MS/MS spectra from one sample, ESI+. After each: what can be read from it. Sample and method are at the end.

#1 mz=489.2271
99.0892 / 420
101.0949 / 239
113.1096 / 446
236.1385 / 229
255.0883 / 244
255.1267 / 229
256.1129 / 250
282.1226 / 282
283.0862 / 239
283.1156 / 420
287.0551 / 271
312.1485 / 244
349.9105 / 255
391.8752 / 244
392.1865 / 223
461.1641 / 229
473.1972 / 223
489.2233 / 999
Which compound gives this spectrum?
Ion formula probably C23H33N6O4S+. (p = 0.69). RT = 3.9 min

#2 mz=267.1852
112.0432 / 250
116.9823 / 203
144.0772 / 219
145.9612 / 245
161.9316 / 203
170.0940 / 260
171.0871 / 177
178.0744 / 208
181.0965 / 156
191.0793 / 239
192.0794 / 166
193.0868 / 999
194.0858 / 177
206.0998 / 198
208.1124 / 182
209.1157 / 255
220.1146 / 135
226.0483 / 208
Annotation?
Neutral losses: C3H9N to 208.1124. [M+H]+ of C18H22N2; best candidate, uncertain: desipramine, CNCCCN1c2ccccc2CCc2ccccc21. Some main peaks are unassigned, so the spectrum may be mixed. RT = 4.0 min

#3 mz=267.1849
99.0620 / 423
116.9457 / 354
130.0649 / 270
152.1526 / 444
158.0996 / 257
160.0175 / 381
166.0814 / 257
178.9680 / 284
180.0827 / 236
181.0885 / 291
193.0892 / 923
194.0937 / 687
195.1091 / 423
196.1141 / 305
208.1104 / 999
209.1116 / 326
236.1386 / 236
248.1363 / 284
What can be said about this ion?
Neutral losses: C3H9N to 208.1104. [M+H]+ of C18H22N2; best candidate, uncertain: desipramine, CNCCCN1c2ccccc2CCc2ccccc21. Some main peaks are unassigned, so the spectrum may be mixed. RT = 4.1 min

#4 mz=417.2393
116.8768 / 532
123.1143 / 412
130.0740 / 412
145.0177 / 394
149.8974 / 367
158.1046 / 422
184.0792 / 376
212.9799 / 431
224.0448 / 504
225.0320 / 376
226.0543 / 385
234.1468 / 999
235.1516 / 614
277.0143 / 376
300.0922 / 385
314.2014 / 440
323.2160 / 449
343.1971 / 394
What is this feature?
Tentatively ramipril, CCOC(=O)C(CCc1ccccc1)NC(C)C(=O)N1C(C(=O)O)CC2CCCC21 or a related isomer (C23H32N2O5, [M+H]+). RT = 4.1 min

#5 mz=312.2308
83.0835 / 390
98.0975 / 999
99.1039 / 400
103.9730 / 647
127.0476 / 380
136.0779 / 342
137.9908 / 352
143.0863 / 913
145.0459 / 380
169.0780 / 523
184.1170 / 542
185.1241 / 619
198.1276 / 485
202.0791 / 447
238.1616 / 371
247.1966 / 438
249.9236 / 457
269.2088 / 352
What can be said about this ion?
[M+H]+ of C21H29NO; best candidate, uncertain: biperiden, OC(CCN1CCCCC1)(c1ccccc1)C1CC2C=CC1C2. Some main peaks are unassigned, so the spectrum may be mixed. RT = 4.1 min

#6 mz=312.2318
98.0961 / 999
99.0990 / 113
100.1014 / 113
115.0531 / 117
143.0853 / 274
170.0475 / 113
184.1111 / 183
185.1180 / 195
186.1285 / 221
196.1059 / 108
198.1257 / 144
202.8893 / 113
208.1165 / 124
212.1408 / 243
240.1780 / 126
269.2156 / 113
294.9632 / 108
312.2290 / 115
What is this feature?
[M+H]+ of C21H29NO; best candidate, uncertain: biperiden, OC(CCN1CCCCC1)(c1ccccc1)C1CC2C=CC1C2. (p = 0.61). RT = 4.1 min.
Ranked candidates for C21H29NO [M+H]+: biperiden, OC(CCN1CCCCC1)(c1ccccc1)C1CC2C=CC1C2 0.61 | CC1(C(O)(C#CCN2CCCCC2)c2ccccc2)CCCC1 0.07 | not listed 0.32

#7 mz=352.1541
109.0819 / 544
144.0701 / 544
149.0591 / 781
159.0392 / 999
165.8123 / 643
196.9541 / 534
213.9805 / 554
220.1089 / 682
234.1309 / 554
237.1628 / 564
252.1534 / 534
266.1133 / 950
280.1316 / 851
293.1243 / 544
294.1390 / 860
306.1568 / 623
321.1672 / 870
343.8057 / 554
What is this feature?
Ion formula probably C19H21F3NO2+. (p = 0.89). RT = 4.1 min

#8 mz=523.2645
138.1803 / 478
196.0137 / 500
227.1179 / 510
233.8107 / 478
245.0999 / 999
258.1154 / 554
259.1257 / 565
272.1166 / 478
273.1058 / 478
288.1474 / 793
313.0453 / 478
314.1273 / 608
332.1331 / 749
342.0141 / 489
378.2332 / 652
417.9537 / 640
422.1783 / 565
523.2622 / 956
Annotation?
Likely COc1cc2nc(N3CCN(C(=O)OCc4ccccc4)C(C(=O)NC(C)(C)C)C3)nc(N)c2cc1OC (C27H34N6O5, [M+H]+). (p = 0.86). RT = 4.2 min.
Ranked candidates for C27H34N6O5 [M+H]+: COc1cc2nc(N3CCN(C(=O)OCc4ccccc4)C(C(=O)NC(C)(C)C)C3)nc(N)c2cc1OC 0.86 | not listed 0.14

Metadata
Acquired on: maXis
Dose: 10 µM
Run type: standard
Extract: methanol
Dataset: NIH Pharmacologically Active Library
